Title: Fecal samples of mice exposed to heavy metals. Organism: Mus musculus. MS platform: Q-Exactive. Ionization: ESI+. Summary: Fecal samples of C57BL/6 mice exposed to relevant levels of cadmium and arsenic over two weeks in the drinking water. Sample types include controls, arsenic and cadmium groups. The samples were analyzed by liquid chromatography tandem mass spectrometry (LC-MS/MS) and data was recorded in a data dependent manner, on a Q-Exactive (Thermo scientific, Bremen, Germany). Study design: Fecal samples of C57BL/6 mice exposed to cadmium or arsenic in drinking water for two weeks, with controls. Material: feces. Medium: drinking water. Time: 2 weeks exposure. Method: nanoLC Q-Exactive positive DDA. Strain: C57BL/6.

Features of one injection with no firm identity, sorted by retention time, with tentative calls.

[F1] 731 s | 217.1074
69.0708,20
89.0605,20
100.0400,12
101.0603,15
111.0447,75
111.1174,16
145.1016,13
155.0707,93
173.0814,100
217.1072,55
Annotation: Likely formula C10H16O5 ([M+H]+, ion C10H17O5+).
Peak assignments: 69.0708: C5H9+; 89.0605: C4H9O2+; 101.0603: C5H9O2+; 111.0447: C6H7O2+; 111.1174: C8H15+; 155.0707: C8H11O3+ (C2H6O2 lost); 173.0814: C8H13O4+ (C2H4O lost); 217.1072: precursor
Ranked candidates: Lactone G (AA-DEG), O=C1CCCCC(=O)OCCOCCO1 as [M+H]+, p=0.30; bis(2-hydroxyethyl) hexanedioate, O=C(CCCCC(=O)OCCO)OCCO as [M+H-H2O]+, p=0.10; 6-[2-(2-hydroxyethoxy)ethoxy]-6-oxohexanoic acid, O=C(O)CCCCC(=O)OCCOCCO as [M+H-H2O]+, p=0.09; something else, p=0.51

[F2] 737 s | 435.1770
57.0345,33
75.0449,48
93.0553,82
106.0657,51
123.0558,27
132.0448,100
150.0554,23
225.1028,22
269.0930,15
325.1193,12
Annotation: Likely formula C21H26N2O8 ([M+H]+, ion C21H27N2O8+). Class: Benzene and substituted derivatives.
Peak assignments: 57.0345: C3H5O+; 75.0449: C3H7O2+; 93.0553: C3H9O3+; 106.0657: C7H8N+; 123.0558: C6H7N2O+; 132.0448: C8H6NO+; 150.0554: C8H8NO2+; 225.1028: C14H13N2O+; 269.0930: C15H13N2O3+; 325.1193: C18H17N2O4+
Ranked candidates for C21H26N2O8 [M+H]+: O=C(Nc1ccc(Cc2ccc(NC(=O)OCC(O)CO)cc2)cc1)OCC(O)CO (in silico), p=0.20; O=C(Nc1ccc(Cc2ccc(NC(=O)OC(CO)CO)cc2)cc1)OC(CO)CO, p=0.03; something else, p=0.77

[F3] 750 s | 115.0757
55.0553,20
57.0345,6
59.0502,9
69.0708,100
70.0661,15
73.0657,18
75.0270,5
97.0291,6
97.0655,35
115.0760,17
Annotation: Mass differences fit H2O to 97.0655, C2H2O to 73.0657, CH2O2 to 69.0708, C2H4O2 to 55.0553. Small ions: 97.0655 C6H9O+, 73.0657 C4H9O+, 70.0661 C4H8N+, 69.0708 C5H9+, 59.0502 C3H7O+, 57.0345 C3H5O+, 55.0553 C4H7+.

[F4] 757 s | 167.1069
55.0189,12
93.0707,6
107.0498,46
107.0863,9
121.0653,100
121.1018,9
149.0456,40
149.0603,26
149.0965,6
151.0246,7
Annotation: Likely formula C10H14O2 ([M+H]+, ion C10H15O2+).
Peak assignments: 55.0189: C3H3O+; 93.0707: C7H9+ (C3H6O2 lost); 107.0498: C7H7O+ (C3H8O lost); 107.0863: C8H11+ (C2H4O2 lost); 121.0653: C8H9O+ (C2H6O lost); 121.1018: C9H13+ (CH2O2 lost); 149.0965: C10H13O+ (H2O lost)

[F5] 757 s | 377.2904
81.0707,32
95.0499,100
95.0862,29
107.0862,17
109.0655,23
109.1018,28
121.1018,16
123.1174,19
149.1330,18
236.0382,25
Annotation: Small ions: 149.1330 C11H17+, 123.1174 C9H15+, 121.1018 C9H13+, 109.1018 C8H13+, 109.0655 C7H9O+, 107.0862 C8H11+, 95.0862 C7H11+, 95.0499 C6H7O+, 81.0707 C6H9+.

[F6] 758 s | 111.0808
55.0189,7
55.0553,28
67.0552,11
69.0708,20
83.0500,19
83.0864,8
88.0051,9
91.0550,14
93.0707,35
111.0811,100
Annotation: Likely formula C7H10O ([M+H]+, ion C7H11O+).
Peak assignments: 55.0189: C3H3O+ (C4H8 lost); 55.0553: C4H7+ (C3H4O lost); 67.0552: C5H7+ (C2H4O lost); 69.0708: C5H9+ (C2H2O lost); 83.0500: C5H7O+ (C2H4 lost); 83.0864: C6H11+ (CO lost); 93.0707: C7H9+ (H2O lost); 111.0811: precursor

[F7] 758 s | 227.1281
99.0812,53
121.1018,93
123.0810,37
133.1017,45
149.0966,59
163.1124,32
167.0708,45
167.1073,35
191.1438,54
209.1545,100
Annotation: Likely formula C12H18O4 ([M+H]+, ion C12H19O4+).
Peak assignments: 99.0812: C6H11O+; 121.1018: C9H13+; 123.0810: C8H11O+; 133.1017: C10H13+ (C2H6O4 lost); 149.0966: C10H13O+ (C2H6O3 lost); 163.1124: C11H15O+ (CH2O2 + H2O lost); 167.0708: C9H11O3+ (C3H8O lost); 167.1073: C10H15O2+ (C2H4O2 lost)

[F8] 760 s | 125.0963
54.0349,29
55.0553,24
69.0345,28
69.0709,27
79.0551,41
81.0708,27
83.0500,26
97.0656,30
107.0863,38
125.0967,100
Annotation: Likely formula C8H12O ([M+H]+, ion C8H13O+).
Peak assignments: 55.0553: C4H7+ (C4H6O lost); 69.0345: C4H5O+ (C4H8 lost); 69.0709: C5H9+ (C3H4O lost); 79.0551: C6H7+ (C2H6O lost); 81.0708: C6H9+ (C2H4O lost); 83.0500: C5H7O+ (C3H6 lost); 97.0656: C6H9O+ (C2H4 lost); 107.0863: C8H11+ (H2O lost); 125.0967: precursor
Ranked candidates for C8H12O [M+H]+: 1,5-Octadien-3-one, C=CC(=O)CC=CCC, p=0.09; 3-methyl-2-methylidenecyclohexan-1-one, C=C1C(=O)CCCC1C, p=0.07; octa-2,5-dienal, CCC=CCC=CC=O, p=0.06; 6-methylhepta-2,5-dienal, CC(C)=CCC=CC=O, p=0.06; 5-methylcyclohepta-1,4-dien-1-ol, CC1=CCC=C(O)CC1, p=0.04; something else, p=0.68
